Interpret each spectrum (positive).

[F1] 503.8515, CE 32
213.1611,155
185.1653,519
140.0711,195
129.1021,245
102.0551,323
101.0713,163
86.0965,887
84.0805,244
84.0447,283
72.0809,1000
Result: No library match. No formula scored well. Fragments with one fitting formula: 140.0711 C7H10NO2+, 129.1021 C6H13N2O+, 102.0551 C4H8NO2+, 101.0713 C4H9N2O+, 86.0965 C5H12N+, 84.0805 C5H10N+, 84.0447 C4H6NO+, 72.0809 C4H10N+. Commonly read as 86.0965 (leucine or isoleucine immonium), 84.0805 (lysine or pipecolate immonium), 84.0447 (glutamate or glutamine fragment), though other structures fit. The spectrum may be mixed. Eluted at 5.9 min.

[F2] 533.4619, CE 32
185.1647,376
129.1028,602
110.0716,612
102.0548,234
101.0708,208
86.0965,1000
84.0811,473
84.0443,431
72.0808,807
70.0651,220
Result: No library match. No formula scored well. Fragments with one fitting formula: 129.1028 C6H13N2O+, 110.0716 C5H8N3+, 102.0548 C4H8NO2+, 101.0708 C4H9N2O+, 86.0965 C5H12N+, 84.0811 C5H10N+, 84.0443 C4H6NO+, 72.0808 C4H10N+, 70.0651 C4H8N+. Commonly read as 110.0716 (histidine immonium), 86.0965 (leucine or isoleucine immonium), 84.0811 (lysine or pipecolate immonium), though other structures fit. The spectrum may be mixed. Eluted at 5.9 min.

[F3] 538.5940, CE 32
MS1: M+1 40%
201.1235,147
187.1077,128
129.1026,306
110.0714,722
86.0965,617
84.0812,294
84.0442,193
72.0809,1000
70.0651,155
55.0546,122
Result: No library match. No formula scored well. Fragments with one fitting formula: 129.1026 C6H13N2O+, 110.0714 C5H8N3+, 86.0965 C5H12N+, 84.0812 C5H10N+, 84.0442 C4H6NO+, 72.0809 C4H10N+, 70.0651 C4H8N+, 55.0546 C4H7+. Commonly read as 110.0714 (histidine immonium), 86.0965 (leucine or isoleucine immonium), 84.0812 (lysine or pipecolate immonium), though other structures fit. Eluted at 5.9 min.

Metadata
MS platform: Thermo Q Exactive HF-X Orbitrap
Study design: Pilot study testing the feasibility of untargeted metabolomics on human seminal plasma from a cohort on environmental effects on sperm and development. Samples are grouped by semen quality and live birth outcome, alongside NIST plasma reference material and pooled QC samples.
Run type: pooled QC
This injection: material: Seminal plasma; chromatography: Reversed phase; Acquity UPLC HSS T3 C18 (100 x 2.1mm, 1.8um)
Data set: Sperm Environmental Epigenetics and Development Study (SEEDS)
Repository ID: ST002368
